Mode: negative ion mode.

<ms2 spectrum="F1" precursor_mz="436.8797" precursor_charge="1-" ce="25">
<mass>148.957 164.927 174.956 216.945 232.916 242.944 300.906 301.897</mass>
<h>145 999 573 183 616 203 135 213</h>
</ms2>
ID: Likely inorganic or metal-containing ion. (p = 0.80). RT 15.2 min.

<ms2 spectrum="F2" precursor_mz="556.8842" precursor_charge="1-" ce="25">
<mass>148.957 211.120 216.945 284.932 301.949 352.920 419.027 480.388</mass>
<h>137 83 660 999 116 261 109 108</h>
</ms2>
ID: Likely inorganic or metal-containing ion. (p = 0.80). RT 15.3 min.

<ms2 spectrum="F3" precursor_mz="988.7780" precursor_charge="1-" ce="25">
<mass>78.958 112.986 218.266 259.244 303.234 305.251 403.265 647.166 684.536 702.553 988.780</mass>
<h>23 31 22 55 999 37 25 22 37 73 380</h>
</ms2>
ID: C59H107NO8P-; most likely C59H108NO8P as [M-H]-. No structure assigned. Likely class: Glycerophospholipids. (p = 0.87). RT 15.2 min.
Fragment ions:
  259.244 C19H31-
  303.234 C20H31O2-
  988.780 C59H107NO8P- precursor
Ranked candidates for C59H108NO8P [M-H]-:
  CCCCCC=CCC=CCC=CCC=CCCCC(=O)OC(COC=CCCCCCCCCCCCCCC)COP(=O)(O)OCCNC(=O)CCCCCCCCCCCCCCCCC: 0.10
  CCC=CCC=CCC=CCC=CCCCCCCC(=O)OC(COC=CCCCCCCCCCCCCCCCCCC)COP(=O)(O)OCCNC(=O)CCCCCCCCCCCCC: 0.06
  CCCCCC=CCC=CCC=CCC=CCCCC(=O)OC(COC=CCCCCCCCCCCCCCCCC)COP(=O)(O)OCCNC(=O)CCCCCCCCCCCCCCC: 0.05
  CCC=CCC=CCC=CCC=CCCCCCCC(=O)OC(COC=CCCCCCCCCCCCCCCCCCCCCCCCC)COP(=O)(O)OCCNC(=O)CCCCCCC: 0.05
  CCC=CCC=CCC=CCC=CCCCCCCC(=O)OC(COC=CCCCCCCCCCCCCCCCCCCCC)COP(=O)(O)OCCNC(=O)CCCCCCCCCCC: 0.04
  something else: 0.70

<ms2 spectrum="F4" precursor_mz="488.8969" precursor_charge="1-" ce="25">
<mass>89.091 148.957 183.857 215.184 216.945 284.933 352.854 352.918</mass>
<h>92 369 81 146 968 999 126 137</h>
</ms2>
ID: Likely inorganic or metal-containing ion. (p = 0.80). RT 15.3 min.

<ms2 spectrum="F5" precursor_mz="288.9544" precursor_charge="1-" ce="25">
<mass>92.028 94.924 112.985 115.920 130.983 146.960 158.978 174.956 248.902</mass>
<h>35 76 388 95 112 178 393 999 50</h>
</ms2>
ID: Likely inorganic or metal-containing ion. (p = 0.80) The spectrum may be mixed. RT 15.3 min.

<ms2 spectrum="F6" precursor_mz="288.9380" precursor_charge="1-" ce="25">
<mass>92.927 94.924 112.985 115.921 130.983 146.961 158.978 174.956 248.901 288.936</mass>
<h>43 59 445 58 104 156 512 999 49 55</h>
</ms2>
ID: Likely inorganic or metal-containing ion. (p = 0.80). RT 15.3 min.

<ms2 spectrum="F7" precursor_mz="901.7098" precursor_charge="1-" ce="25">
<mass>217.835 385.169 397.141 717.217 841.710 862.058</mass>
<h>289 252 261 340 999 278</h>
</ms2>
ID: Best ion formula, uncertain: C51H99NO9P-. What was isolated is the M+1 isotope of that ion. RT 15.1 min.

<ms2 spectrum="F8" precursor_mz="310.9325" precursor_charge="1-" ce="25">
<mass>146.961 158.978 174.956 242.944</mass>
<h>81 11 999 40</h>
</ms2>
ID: Likely inorganic or metal-containing ion. (p = 0.80). RT 15.3 min.

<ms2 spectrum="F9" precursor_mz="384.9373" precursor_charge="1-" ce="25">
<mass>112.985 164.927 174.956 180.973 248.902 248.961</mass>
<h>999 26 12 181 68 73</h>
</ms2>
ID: Likely salt cluster ion: C6O6F9Na2-. (p = 0.96). RT 15.3 min.

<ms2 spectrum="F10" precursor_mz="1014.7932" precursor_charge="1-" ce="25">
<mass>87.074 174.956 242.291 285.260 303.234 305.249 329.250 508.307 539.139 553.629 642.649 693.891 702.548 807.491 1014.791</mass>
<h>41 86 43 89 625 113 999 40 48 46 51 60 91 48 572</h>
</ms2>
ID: Best ion formula, uncertain: C61H109NO8P-. (p = 0.60). RT 15.2 min.
Fragment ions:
  285.260 C21H33-
  303.234 C20H31O2-
  305.249 C20H33O2-
  329.250 C22H33O2-
  702.548 C39H77NO7P-
  1014.791 C61H109NO8P- precursor
Ranked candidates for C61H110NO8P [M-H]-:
  CCC=CCC=CCC=CCC=CCC=CCCCCCC(=O)OC(COC=CCCCCCCCCCCCCCC)COP(=O)(O)OCCNC(=O)CCCCCCCCCCCCCCCCC: 0.12
  CCC=CCC=CCC=CCC=CCC=CCCCCCC(=O)OC(COC=CCCCCCCCCCCCCCCCCCCCCCC)COP(=O)(O)OCCNC(=O)CCCCCCCCC: 0.04
  CCC=CCC=CCC=CCC=CCC=CCCCCCC(=O)OC(COC=CCCCCCCCCCCCCCCCC)COP(=O)(O)OCCNC(=O)CCCCCCCCCCCCCCC: 0.04
  CCC=CCC=CCC=CCC=CCC=CCCCCCC(=O)OC(COC=CCCCCCCCCCCCCCCCCCC)COP(=O)(O)OCCNC(=O)CCCCCCCCCCCCC: 0.03
  CCC=CCC=CCC=CCC=CCC=CCCCCCC(=O)OC(COC=CCCCCCCCCCCCCCCCCCCCCCCCCCC)COP(=O)(O)OCCNC(=O)CCCCC: 0.03
  something else: 0.74

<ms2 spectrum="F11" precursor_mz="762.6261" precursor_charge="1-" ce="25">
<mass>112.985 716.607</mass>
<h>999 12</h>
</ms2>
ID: Ion formula C44H85NNaO7-; adduct and structure open. Another ion of the same compound would help confirm this. RT 15.1 min.

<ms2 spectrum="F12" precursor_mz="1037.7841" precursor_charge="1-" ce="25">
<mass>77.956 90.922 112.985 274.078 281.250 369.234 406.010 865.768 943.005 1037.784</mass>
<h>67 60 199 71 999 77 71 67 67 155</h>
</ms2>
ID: Best ion formula, uncertain: C60H110O11P-. (p = 0.55). RT 15.1 min.
Fragment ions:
  281.250 C18H33O2-
  1037.784 C60H110O11P- precursor
Ranked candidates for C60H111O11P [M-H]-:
  CCCCCCCCC=CCCCCCCCC(=O)OCC(O)COP(=O)(O)OCC(COC(=O)CCCCCCCC=CCCCCCCCC)OC(=O)CCCCCCCC=CCCCCCCCC: 0.43
  something else: 0.57

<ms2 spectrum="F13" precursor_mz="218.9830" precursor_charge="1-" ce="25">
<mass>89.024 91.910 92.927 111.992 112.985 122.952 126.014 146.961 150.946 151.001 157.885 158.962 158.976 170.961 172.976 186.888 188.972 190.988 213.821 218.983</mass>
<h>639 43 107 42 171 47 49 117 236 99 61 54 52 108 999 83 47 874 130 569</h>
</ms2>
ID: Likely inorganic or metal-containing ion. (p = 0.80). RT 15.3 min.

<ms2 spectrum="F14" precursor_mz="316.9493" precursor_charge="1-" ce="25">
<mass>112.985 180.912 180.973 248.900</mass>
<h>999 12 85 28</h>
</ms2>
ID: Likely inorganic or metal-containing ion. (p = 0.80). RT 15.3 min.

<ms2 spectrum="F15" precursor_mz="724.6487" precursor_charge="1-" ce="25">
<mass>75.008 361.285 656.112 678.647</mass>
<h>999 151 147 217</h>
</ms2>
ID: Best ion formula, uncertain: C44H86NO6-. RT 15.1 min.

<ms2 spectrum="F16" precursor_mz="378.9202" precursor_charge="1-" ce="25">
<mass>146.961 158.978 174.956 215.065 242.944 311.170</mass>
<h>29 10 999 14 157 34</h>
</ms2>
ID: Likely inorganic or metal-containing ion. (p = 0.80). RT 15.3 min.

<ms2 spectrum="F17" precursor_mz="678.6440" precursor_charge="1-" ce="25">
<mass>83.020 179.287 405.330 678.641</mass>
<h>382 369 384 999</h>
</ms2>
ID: Best ion formula, uncertain: C43H84NO4-. This scan alone may not settle the call. Some main peaks are unassigned, so the spectrum may be mixed. RT 15.2 min.

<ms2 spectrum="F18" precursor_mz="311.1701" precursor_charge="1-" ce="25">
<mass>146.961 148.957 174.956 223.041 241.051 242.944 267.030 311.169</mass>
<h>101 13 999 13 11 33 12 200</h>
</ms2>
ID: Best ion formula, uncertain: C17H27O3S-. This spectrum alone may not be enough to confirm it. Some main peaks are unassigned, so the spectrum may be mixed. The spectrum may be mixed. RT 15.3 min.

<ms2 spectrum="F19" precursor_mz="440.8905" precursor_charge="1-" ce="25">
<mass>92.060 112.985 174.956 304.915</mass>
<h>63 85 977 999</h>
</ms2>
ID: Likely inorganic or metal-containing ion. (p = 0.80). RT 15.2 min.

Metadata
Organism or sample type: Homo sapiens
Instrument: ABI Sciex 6600 TripleTOF
Genotype: wild type
Material: Cultured cells
Strain: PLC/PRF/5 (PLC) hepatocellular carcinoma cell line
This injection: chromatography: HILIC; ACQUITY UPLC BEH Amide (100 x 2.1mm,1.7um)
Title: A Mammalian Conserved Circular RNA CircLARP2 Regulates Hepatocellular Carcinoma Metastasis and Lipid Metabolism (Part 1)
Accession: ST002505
